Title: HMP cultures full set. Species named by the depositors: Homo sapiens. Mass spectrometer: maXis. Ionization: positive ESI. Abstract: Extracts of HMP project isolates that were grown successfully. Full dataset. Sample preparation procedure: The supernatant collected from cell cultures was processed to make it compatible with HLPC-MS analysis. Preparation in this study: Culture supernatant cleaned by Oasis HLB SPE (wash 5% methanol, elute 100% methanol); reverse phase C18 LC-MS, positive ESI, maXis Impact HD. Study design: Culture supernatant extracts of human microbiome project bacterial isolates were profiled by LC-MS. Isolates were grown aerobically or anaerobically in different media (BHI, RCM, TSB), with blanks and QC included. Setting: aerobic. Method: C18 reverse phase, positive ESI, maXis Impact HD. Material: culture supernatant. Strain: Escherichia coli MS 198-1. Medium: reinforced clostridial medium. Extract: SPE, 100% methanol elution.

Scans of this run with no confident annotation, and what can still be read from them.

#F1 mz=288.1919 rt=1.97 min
(84.043,115) C4H6NO+
(84.081,89) C5H10N+
(86.096,1000) C5H12N+
(87.099,29)
(106.050,37)
(114.066,230) C4H8N3O+ loss of C9H18O3
(120.047,74)
(120.081,129)
(129.101,134)
(130.072,49)
(130.108,30)
(136.074,37)
(141.063,29)
(144.046,42)
(152.045,115) C6H6N3O2+ loss of C7H20O2
(153.104,31)
(156.082,29)
(157.100,64) C12H13+ loss of CH13N3O4
(171.113,156) C8H15N2O2+ loss of C5H11NO2
(174.055,45)
(174.084,39)
(175.107,108) C7H15N2O3+ loss of C6H11NO
(185.090,62)
(187.104,34)
(213.065,29)
(214.059,42)
(224.106,29)
(225.129,36)
(226.121,34)
(227.139,46) C11H19N2O3+ loss of C2H7NO
(229.100,44)
(229.152,77)
(245.126,36)
(254.151,37)
(269.102,160)
(270.107,30)
Interpretation: Ion formula probably C13H26N3O4+. Class: Carboxylic acids and derivatives.
Ranked candidates for C13H25N3O4 [M+H]+: Leu-Gly-Val, CC(C)CC(N)C(=O)NCC(=O)NC(C(=O)O)C(C)C (18%); Ile-Gly-Val, CCC(C)C(N)C(=O)NCC(=O)NC(C(=O)O)C(C)C (12%); Gly-Ile-Val, CCC(C)C(NC(=O)CN)C(=O)NC(C(=O)O)C(C)C (7%); Gly-Leu-Val, CC(C)CC(NC(=O)CN)C(=O)NC(C(=O)O)C(C)C (5%); other (58%)

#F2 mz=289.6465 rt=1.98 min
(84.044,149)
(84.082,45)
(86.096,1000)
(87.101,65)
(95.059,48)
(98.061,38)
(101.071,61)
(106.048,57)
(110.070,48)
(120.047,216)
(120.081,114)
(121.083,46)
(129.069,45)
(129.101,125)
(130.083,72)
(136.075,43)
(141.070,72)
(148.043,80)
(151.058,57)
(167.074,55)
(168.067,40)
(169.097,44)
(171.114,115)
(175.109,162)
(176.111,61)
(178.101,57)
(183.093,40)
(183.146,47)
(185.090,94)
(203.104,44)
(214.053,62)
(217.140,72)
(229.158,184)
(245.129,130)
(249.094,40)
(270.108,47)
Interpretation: By mass alone: 86.096 C5H12N+, 84.044 C4H6NO+. Commonly read as 86.096 (leucine or isoleucine immonium), though other structures fit. Formula: undetermined. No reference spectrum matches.

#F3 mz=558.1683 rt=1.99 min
(84.080,151) C5H10N+
(86.060,186) C4H8NO+
(86.097,239) C5H12N+
(120.081,982)
(122.027,152) C3H8NO2S+
(129.068,121)
(129.102,170)
(143.082,168) C6H11N2O2+
(146.096,152) C10H12N+
(158.095,118) C11H12N+
(168.079,129) C4H14N3O2S+
(176.107,128) C11H14NO+
(187.109,137) C8H15N2O3+
(195.025,199)
(221.130,293)
(240.097,152) C10H14N3O4+
(249.124,186)
(269.093,211)
(282.058,137)
(290.080,210)
(292.043,125)
(310.048,113)
(341.102,138)
(348.066,138)
(393.090,151)
(411.099,391)
(495.139,121)
(512.167,142)
(513.153,159)
(522.147,247) C22H28N5O6S2+ loss of 2 H2O
(523.147,225)
(530.171,340) C21H32N5O7S2+ loss of CO
(540.157,575) C22H30N5O7S2+ loss of H2O
(541.158,115)
(555.257,123)
(558.168,1000) C22H32N5O8S2+ (precursor)
Interpretation: Likely formula C22H31N5O8S2 ([M+H]+, ion C22H32N5O8S2+).

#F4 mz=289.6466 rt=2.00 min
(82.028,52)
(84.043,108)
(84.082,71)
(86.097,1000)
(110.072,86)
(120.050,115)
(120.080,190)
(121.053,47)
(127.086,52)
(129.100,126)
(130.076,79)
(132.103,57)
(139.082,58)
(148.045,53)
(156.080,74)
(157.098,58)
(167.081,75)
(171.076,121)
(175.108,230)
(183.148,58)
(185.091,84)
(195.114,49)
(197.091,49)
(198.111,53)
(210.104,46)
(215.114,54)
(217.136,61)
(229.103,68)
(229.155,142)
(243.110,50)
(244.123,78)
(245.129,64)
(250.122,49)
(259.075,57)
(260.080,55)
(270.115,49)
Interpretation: By mass alone: 86.097 C5H12N+. Commonly read as 86.097 (leucine or isoleucine immonium), though other structures fit. Formula: undetermined. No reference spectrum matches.

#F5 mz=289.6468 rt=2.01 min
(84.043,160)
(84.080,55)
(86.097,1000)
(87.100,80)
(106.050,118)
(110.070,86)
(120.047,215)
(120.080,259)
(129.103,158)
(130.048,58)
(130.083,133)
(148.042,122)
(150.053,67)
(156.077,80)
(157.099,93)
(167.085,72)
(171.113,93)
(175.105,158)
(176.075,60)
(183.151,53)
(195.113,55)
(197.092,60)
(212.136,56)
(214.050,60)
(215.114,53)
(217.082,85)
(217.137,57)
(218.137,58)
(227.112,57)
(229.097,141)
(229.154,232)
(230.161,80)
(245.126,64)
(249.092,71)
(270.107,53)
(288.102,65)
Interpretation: By mass alone: 86.097 C5H12N+, 84.080 C5H10N+. Commonly read as 86.097 (leucine or isoleucine immonium), though other structures fit. Formula: undetermined. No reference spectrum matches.

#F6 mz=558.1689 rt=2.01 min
(84.080,180) C5H10N+
(86.060,141) C4H8NO+
(86.096,246) C5H12N+
(110.071,117) C5H8N3+
(120.081,1000)
(122.025,133)
(129.102,298)
(139.051,92) C6H7N2O2+
(143.120,143)
(155.081,150) C7H11N2O2+
(171.075,189) C7H11N2O3+
(176.108,107)
(181.097,130) C9H13N2O2+
(189.085,97)
(195.026,232)
(203.116,96)
(221.129,261) C12H17N2O2+
(227.111,90)
(240.098,151) C10H14N3O4+
(249.121,200)
(250.125,98)
(258.111,111)
(269.094,272)
(272.069,178)
(290.078,176)
(310.050,145)
(393.088,196)
(411.100,342)
(412.109,161)
(512.161,103) C21H30N5O6S2+ loss of CH2O2
(522.144,228) C22H28N5O6S2+ loss of 2 H2O
(523.145,123)
(530.169,203) C21H32N5O7S2+ loss of CO
(540.156,409) C22H30N5O7S2+ loss of H2O
(541.156,173)
(558.167,671) C22H32N5O8S2+ (precursor)
Interpretation: Likely formula C22H31N5O8S2 ([M+H]+, ion C22H32N5O8S2+).

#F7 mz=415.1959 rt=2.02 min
(76.039,101) C2H6NO2+
(84.044,83) C4H6NO+
(84.080,129) C5H10N+
(86.058,117)
(86.096,287) C5H12N+
(101.107,56) C5H13N2+
(102.054,66) C4H8NO2+
(110.070,208) C5H8N3+
(115.086,59) C5H11N2O+
(119.049,113) C8H7O+
(120.081,80)
(127.085,72) C6H11N2O+
(129.102,128)
(130.085,83) C6H12NO2+
(136.076,1000) C8H10NO+
(137.078,129)
(155.085,83) C12H11+
(157.100,182) C12H13+
(171.115,59)
(171.148,102) C9H19N2O+
(185.091,106) C8H13N2O3+
(226.118,70) C10H16N3O3+ loss of C11H11NO2
(227.115,231)
(229.156,122) C11H21N2O3+ loss of C10H6N2O2
(239.105,107) C16H15O2+ loss of C5H12N4O3
(243.135,81) C11H19N2O4+ loss of C10H8N2O
(244.134,199) C15H18NO2+ loss of C6H9N3O3
(244.167,148)
(250.129,56)
(282.152,70)
(299.159,58) C14H23N2O5+ loss of C7H4N2
(312.161,66) C19H22NO3+ loss of C2H5N3O2
(338.847,363)
(339.181,173) C19H23N4O2+ loss of C2H4O3
(355.183,59)
(407.203,146)
Interpretation: Ion formula probably C21H27N4O5+. A better scan would help confirm this.

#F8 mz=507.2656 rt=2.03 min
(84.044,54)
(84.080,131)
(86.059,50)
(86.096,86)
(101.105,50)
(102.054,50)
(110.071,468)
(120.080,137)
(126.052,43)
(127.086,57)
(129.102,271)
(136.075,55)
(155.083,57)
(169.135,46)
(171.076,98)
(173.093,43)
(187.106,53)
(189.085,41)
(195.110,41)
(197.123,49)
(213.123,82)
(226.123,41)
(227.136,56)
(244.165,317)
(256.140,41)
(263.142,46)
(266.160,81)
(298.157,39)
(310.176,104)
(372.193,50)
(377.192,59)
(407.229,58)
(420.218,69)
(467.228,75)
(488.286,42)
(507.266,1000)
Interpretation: By mass alone: 102.054 C4H8NO2+, 86.096 C5H12N+, 86.059 C4H8NO+, 84.080 C5H10N+, 84.044 C4H6NO+. Commonly read as 86.096 (leucine or isoleucine immonium), 84.080 (lysine or pipecolate immonium), though other structures fit. Formula: undetermined. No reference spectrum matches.

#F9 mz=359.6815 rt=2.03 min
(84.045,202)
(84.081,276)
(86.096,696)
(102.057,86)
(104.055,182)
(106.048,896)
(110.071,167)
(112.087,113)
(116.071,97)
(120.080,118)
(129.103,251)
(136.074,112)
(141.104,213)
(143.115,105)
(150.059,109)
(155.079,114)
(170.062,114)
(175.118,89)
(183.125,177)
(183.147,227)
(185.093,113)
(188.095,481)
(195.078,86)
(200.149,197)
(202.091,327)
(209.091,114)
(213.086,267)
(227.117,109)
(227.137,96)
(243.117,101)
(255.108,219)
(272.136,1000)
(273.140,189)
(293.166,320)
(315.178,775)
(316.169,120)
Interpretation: By mass alone: 116.071 C5H10NO2+, 86.096 C5H12N+, 84.081 C5H10N+, 84.045 C4H6NO+. Commonly read as 86.096 (leucine or isoleucine immonium), 84.081 (lysine or pipecolate immonium), 84.045 (glutamate or glutamine fragment), though other structures fit. Formula: undetermined. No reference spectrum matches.

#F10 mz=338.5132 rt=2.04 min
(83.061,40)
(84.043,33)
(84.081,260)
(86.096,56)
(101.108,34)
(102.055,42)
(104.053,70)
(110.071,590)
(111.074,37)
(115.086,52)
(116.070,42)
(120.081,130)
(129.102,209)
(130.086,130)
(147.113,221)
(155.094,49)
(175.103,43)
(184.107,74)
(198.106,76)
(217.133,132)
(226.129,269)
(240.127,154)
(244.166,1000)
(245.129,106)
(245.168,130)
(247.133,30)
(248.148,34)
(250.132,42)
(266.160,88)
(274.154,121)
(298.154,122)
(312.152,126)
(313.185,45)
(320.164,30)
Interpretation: By mass alone: 115.086 C5H11N2O+, 86.096 C5H12N+, 84.081 C5H10N+. Commonly read as 84.081 (lysine or pipecolate immonium), though other structures fit. Formula: undetermined. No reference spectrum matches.

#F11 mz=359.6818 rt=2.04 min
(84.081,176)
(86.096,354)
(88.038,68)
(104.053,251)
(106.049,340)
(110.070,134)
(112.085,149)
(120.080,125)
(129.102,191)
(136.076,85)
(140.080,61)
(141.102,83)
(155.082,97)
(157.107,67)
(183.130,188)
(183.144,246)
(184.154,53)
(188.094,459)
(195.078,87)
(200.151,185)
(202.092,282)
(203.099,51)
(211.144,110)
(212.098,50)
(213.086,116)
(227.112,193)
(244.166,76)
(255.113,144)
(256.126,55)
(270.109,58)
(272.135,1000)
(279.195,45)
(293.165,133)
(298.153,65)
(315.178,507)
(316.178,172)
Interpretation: By mass alone: 106.049 C3H8NO3+, 86.096 C5H12N+, 84.081 C5H10N+. Commonly read as 86.096 (leucine or isoleucine immonium), 84.081 (lysine or pipecolate immonium), though other structures fit. Formula: undetermined. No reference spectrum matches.

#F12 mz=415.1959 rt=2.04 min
(84.044,98) C4H6NO+
(84.081,241) C5H10N+
(86.060,126) C4H8NO+
(86.096,391) C5H12N+
(102.053,94)
(110.071,586) C5H8N3+
(111.074,69)
(115.086,98) C5H11N2O+
(120.080,127)
(127.086,75) C6H11N2O+
(129.101,278)
(136.075,1000) C8H10NO+
(143.079,69)
(143.118,68) C7H15N2O+
(147.113,73) C6H15N2O2+
(157.097,140) C7H13N2O2+
(221.102,87) C10H13N4O2+ loss of C11H14O3
(227.114,234) C9H15N4O3+ loss of C12H12O2
(227.136,185) C6H19N4O5+ loss of C15H8
(228.117,75)
(229.155,77) C11H21N2O3+ loss of C10H6N2O2
(239.103,125) C11H15N2O4+ loss of C10H12N2O
(240.130,74)
(243.134,79) C11H19N2O4+ loss of C10H8N2O
(244.139,147)
(244.166,279) C11H22N3O3+ loss of C10H5NO2
(249.098,90) C11H13N4O3+ loss of C10H14O2
(338.848,739)
(339.182,296) C19H23N4O2+ loss of C2H4O3
(363.683,115)
(371.687,124)
(377.199,82)
(379.212,77)
(385.691,76)
(407.203,171)
(413.236,86)
Interpretation: Ion formula probably C21H27N4O5+. A better scan would help confirm this.

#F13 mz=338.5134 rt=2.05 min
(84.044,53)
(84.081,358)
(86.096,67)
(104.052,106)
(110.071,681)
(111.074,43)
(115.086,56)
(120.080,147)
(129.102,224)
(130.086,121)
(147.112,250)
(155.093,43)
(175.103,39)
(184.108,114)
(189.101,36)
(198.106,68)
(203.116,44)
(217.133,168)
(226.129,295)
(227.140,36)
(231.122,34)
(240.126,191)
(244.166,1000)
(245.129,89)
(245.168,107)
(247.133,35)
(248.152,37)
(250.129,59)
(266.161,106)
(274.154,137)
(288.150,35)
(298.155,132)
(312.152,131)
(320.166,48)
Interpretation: By mass alone: 115.086 C5H11N2O+, 86.096 C5H12N+, 84.081 C5H10N+, 84.044 C4H6NO+. Commonly read as 84.081 (lysine or pipecolate immonium), though other structures fit. Formula: undetermined. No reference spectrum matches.

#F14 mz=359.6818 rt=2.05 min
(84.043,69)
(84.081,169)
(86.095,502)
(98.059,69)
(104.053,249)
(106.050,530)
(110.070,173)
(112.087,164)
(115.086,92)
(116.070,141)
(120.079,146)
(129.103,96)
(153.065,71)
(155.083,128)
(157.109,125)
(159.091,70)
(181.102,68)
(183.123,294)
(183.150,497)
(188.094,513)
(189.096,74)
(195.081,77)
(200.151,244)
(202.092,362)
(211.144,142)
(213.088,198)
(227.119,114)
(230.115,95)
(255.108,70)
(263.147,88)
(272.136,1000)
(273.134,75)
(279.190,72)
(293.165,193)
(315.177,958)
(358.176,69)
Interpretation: By mass alone: 159.091 C10H11N2+, 116.070 C5H10NO2+, 115.086 C5H11N2O+, 106.050 C3H8NO3+, 86.095 C5H12N+, 84.081 C5H10N+. Commonly read as 86.095 (leucine or isoleucine immonium), 84.081 (lysine or pipecolate immonium), though other structures fit. Formula: undetermined. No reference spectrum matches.

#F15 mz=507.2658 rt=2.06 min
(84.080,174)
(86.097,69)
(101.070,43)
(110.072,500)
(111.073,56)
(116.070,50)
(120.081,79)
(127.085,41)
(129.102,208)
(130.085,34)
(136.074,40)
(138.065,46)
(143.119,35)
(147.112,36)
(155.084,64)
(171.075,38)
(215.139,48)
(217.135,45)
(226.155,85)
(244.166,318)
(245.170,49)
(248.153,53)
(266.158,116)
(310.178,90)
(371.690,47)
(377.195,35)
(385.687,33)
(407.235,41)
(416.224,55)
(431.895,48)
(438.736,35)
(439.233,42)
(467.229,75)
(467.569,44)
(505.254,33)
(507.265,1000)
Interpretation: By mass alone: 116.070 C5H10NO2+, 101.070 C4H9N2O+, 86.097 C5H12N+, 84.080 C5H10N+. Commonly read as 84.080 (lysine or pipecolate immonium), though other structures fit. Formula: undetermined. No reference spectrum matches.

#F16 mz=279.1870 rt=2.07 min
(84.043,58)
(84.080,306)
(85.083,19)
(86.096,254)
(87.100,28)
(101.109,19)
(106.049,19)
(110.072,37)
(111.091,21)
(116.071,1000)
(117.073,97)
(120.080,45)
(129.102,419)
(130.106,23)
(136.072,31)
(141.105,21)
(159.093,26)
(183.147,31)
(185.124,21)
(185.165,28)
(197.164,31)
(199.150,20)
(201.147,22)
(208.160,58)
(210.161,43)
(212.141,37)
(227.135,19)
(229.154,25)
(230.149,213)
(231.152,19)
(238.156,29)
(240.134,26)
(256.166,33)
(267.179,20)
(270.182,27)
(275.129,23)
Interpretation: Ion formula probably C19H23N2+. A better scan would help confirm this. Much of the strong signal is not assigned to this ion.
